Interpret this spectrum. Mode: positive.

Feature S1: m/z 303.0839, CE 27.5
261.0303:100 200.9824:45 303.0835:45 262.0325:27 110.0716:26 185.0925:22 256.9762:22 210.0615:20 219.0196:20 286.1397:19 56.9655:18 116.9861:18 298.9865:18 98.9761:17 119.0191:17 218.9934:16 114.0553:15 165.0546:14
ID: Small ions: 114.0553 C5H8NO2+, 110.0716 C5H8N3+. No formula scored well. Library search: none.

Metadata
Species named by the depositors: Sagittaria trifolia
Acquired on: Q Exactive
Title: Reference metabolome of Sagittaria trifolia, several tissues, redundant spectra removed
